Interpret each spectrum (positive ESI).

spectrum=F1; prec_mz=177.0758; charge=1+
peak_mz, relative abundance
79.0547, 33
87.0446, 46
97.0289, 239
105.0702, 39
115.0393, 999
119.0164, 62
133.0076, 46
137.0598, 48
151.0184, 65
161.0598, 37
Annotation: Likely formula C7H12O5 ([M+H]+, ion C7H13O5+). Observed at 2.4 min.
Structure candidates for C7H12O5 [M+H]+, most likely first: 10% CC1OC2OC(CO)C(O)C2O1; 5% 2-hydroxyethyl 3,4-dihydroxy-2-methylidenebutanoate, C=C(C(=O)OCCO)C(O)CO; 85% none of these

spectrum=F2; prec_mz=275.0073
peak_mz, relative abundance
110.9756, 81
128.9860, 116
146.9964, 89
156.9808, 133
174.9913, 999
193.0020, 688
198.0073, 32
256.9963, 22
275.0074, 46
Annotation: Reads as metal adduct ion. Observed at 2.4 min.

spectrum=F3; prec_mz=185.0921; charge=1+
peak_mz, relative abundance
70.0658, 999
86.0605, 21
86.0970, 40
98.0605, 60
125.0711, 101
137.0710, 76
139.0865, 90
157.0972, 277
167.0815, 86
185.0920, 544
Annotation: Likely formula C8H12N2O3 ([M+H]+, ion C8H13N2O3+). Observed at 2.4 min.
Structure candidates for C8H12N2O3 [M+H]+, most likely first: 17% O=C1NC(CO)C(=O)N2CCCC12; 83% none of these

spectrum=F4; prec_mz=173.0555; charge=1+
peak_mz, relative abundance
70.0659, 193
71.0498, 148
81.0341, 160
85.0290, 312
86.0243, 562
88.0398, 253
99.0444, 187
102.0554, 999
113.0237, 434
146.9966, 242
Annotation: Tentative composition C6H9N2O4+. Observed at 2.4 min.

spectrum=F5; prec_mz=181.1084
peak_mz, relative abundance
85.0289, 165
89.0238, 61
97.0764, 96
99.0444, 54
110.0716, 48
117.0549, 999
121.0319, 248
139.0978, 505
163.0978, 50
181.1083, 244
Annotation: Tentative composition C8H13N4O+. The call may need more than this one scan. Much of the strong signal is not assigned to this ion. Observed at 2.4 min.

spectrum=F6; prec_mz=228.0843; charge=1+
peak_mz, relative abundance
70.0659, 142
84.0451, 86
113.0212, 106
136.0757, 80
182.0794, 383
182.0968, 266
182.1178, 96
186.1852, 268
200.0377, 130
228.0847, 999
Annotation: Likely formula C8H15NO5 ([M+Na]+, ion C8H15NNaO5+). Another ion of the same compound would help confirm this. Observed at 2.4 min.

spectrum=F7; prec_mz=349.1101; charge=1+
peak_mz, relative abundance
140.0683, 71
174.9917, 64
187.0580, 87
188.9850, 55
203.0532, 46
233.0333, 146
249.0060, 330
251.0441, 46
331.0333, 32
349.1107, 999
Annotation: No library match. No confident formula. Losses from the precursor: C6H10O4 to 203.0532, C6H10O5 to 187.0580. Observed at 2.4 min.

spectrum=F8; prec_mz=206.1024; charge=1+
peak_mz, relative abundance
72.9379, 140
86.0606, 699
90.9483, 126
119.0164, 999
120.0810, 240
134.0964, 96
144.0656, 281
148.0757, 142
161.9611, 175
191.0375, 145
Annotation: Fragments: 144.0656 C6H10NO3+, 86.0606 C4H8NO+. Tentative composition C8H16NO5+. Much of the strong signal is not assigned to this ion. Observed at 2.4 min.

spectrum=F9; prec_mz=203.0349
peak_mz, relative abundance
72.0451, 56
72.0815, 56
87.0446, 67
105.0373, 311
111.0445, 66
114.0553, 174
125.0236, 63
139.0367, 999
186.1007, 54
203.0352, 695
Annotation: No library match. No confident formula. Fragments with one fitting formula: 125.0236 C6H5O3+, 114.0553 C5H8NO2+. Observed at 2.5 min.

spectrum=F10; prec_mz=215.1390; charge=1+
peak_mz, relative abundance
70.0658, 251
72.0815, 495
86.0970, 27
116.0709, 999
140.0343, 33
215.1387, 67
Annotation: Likely Valylproline, CC(C)C(N)C(=O)N1CCCC1C(=O)O or a close isomer (C10H18N2O3, [M+H]+). Class: Carboxylic acids and derivatives. Observed at 2.5 min.
Structure candidates for C10H18N2O3 [M+H]+, most likely first: 76% Valylproline, CC(C)C(N)C(=O)N1CCCC1C(=O)O; 24% none of these

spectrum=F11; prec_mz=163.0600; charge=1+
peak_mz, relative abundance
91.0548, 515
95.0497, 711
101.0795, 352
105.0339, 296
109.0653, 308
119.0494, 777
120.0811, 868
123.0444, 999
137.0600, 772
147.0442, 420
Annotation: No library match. No confident formula. Fragments with one fitting formula: 109.0653 C7H9O+, 95.0497 C6H7O+, 91.0548 C7H7+. Possible markers: 91.0548 (benzyl or tropylium). Observed at 2.5 min.

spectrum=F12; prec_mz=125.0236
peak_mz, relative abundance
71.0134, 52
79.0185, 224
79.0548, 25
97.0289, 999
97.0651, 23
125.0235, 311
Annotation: Tentative composition C6H5O3+. Observed at 2.5 min.
Structure candidates for C6H4O3 [M+H]+, most likely first: 13% 4-oxopyran-3-carbaldehyde, O=Cc1coccc1=O; 9% O=C1C=CC(O)=CC1=O (in silico); 3% 4-oxopyran-2-carbaldehyde, O=Cc1cc(=O)cco1; 75% none of these

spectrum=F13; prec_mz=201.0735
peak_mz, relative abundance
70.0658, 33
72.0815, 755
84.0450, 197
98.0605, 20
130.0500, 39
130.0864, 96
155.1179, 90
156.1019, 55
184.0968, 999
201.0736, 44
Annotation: Tentative composition C7H14NaO5+. The call may need more than this one scan. Much of the strong signal is not assigned to this ion. Observed at 2.5 min.

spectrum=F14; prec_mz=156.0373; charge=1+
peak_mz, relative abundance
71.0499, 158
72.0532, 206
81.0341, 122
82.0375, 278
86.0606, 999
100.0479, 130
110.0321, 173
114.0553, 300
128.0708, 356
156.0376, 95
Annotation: The ion is C7H7O4+. What was isolated is the M+1 isotope of that ion. Observed at 2.6 min.

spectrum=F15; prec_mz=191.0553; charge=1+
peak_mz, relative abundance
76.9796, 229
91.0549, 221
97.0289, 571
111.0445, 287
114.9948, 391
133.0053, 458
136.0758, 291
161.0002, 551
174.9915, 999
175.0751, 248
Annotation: Peaks explained: 111.0445 C6H7O2+, 97.0289 C5H5O2+. Tentative composition C7H11O6+. Much of the strong signal is not assigned to this ion. Observed at 2.6 min.

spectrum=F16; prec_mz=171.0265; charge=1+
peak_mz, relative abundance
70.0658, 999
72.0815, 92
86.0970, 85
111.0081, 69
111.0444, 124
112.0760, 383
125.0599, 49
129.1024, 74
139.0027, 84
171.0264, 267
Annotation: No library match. No confident formula. Observed at 2.6 min.

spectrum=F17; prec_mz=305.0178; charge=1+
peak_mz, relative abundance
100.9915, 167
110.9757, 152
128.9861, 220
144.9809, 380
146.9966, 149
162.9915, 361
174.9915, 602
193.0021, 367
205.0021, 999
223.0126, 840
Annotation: Reads as metal adduct ion. Observed at 2.6 min.

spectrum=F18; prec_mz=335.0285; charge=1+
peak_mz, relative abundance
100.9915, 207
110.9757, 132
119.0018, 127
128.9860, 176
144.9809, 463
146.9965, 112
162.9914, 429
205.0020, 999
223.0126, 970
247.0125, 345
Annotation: Reads as metal adduct ion. Observed at 2.6 min.

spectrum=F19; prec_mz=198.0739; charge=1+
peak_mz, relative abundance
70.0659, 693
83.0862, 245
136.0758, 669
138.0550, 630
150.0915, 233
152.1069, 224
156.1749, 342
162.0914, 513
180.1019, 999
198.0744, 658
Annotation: Tentative composition C7H13NNaO4+. A better scan would help confirm this. Observed at 2.6 min.

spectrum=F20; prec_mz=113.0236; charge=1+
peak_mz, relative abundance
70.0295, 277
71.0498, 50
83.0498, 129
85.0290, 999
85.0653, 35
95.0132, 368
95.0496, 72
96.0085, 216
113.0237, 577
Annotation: Tentative composition C5H5O3+. Observed at 2.6 min.

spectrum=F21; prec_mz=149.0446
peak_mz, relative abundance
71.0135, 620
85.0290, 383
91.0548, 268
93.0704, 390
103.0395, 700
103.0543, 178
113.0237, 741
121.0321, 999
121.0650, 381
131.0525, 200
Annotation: Likely formula C5H8O5 ([M+H]+, ion C5H9O5+). Observed at 2.7 min.

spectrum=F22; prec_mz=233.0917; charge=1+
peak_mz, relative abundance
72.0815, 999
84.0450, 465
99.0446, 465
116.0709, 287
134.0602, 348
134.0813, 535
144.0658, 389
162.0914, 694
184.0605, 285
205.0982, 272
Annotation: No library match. No confident formula. Losses from the precursor: CO to 205.0982. Fragments with one fitting formula: 162.0914 C10H12NO+, 99.0446 C5H7O2+, 84.0450 C4H6NO+. Possible markers: 84.0450 (glutamate or glutamine fragment). Observed at 2.7 min.

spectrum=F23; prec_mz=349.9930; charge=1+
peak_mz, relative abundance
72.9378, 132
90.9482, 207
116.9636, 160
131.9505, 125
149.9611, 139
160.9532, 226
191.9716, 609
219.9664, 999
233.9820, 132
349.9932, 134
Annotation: Reads as inorganic or metal-containing ion. Observed at 2.7 min.

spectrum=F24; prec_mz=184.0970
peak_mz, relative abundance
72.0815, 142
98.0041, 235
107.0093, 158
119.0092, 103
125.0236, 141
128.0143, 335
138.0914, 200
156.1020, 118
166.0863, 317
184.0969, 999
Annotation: Tentative composition C9H14NO3+. Observed at 2.7 min.

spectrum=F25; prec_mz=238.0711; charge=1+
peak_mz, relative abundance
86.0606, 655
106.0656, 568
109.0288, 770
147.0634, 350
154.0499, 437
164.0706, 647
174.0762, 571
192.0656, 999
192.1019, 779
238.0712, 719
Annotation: Peaks explained: 192.0656 C10H10NO3+, 109.0288 C6H5O2+. Tentative composition C11H12NO5+. Observed at 2.7 min.

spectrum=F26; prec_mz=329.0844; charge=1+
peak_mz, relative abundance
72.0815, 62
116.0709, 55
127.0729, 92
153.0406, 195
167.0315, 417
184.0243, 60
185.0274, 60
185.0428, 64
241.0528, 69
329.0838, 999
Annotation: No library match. No confident formula. Losses from the precursor: C6H10O5 to 167.0315. Fragments with one fitting formula: 116.0709 C5H10NO2+. Observed at 2.7 min.

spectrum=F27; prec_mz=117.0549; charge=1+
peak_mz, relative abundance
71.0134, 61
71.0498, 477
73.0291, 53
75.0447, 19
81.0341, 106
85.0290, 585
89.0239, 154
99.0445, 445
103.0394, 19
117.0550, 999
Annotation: Assigned ions: 85.0290 C4H5O2+, 71.0498 C4H7O+. Likely formula C5H8O3 ([M+H]+, ion C5H9O3+). Observed at 2.8 min.

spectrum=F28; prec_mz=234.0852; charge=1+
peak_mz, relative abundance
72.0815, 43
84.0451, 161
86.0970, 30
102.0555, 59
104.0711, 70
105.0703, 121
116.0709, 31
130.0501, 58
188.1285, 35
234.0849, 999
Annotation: Tentative composition C9H13N3NaO3+. Another ion of the same compound would help confirm this. Observed at 2.8 min.

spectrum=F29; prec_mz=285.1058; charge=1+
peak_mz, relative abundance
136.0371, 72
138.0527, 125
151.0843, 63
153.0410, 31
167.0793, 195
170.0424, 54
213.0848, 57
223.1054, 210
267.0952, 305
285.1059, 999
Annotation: Fragments: 267.0952 C10H16N2NaO5+, 223.1054 C9H16N2NaO3+, 167.0793 C6H12N2NaO2+. Likely formula C10H18N2O6 ([M+Na]+, ion C10H18N2NaO6+). Class: Carboxylic acids and derivatives. Observed at 2.9 min.

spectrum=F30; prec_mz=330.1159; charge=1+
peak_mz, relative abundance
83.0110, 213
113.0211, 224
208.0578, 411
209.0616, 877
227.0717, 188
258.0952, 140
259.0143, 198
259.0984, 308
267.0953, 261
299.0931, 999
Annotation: Peaks explained: 258.0952 C9H17NNaO6+, 208.0578 C8H11NNaO4+, 113.0211 C3H6NaO3+, 83.0110 C2H4NaO2+. Likely formula C12H21NO8 ([M+Na]+, ion C12H21NNaO8+). Observed at 2.9 min.

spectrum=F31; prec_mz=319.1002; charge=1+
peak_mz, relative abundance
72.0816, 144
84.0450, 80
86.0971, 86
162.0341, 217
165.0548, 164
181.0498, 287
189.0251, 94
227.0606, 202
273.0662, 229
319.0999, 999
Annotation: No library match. No confident formula. Fragments with one fitting formula: 86.0971 C5H12N+, 84.0450 C4H6NO+. Possible markers: 86.0971 (leucine or isoleucine immonium), 84.0450 (glutamate or glutamine fragment). Observed at 2.9 min.

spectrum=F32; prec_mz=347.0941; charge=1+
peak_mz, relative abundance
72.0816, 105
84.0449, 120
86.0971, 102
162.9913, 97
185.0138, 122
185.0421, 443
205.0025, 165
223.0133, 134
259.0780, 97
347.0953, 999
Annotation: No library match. No confident formula. Losses from the precursor: C6H10O5 to 185.0421. Fragments with one fitting formula: 86.0971 C5H12N+, 84.0449 C4H6NO+. Possible markers: 86.0971 (leucine or isoleucine immonium), 84.0449 (glutamate or glutamine fragment). Observed at 2.9 min.

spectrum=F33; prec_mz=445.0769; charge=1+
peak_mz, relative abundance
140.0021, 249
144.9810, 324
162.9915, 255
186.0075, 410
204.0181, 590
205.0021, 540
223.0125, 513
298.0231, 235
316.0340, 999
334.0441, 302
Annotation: Reads as metal adduct ion. Observed at 2.9 min.

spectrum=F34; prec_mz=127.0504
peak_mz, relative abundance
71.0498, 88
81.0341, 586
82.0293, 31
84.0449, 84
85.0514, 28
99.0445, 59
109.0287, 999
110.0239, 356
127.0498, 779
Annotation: Likely formula C5H6N2O2 ([M+H]+, ion C5H7N2O2+). Observed at 2.9 min.

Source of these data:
Study organism: Streptomyces
Acquired on: Q Exactive
Sample metadata: extract: methanol; genotype: wild type
Data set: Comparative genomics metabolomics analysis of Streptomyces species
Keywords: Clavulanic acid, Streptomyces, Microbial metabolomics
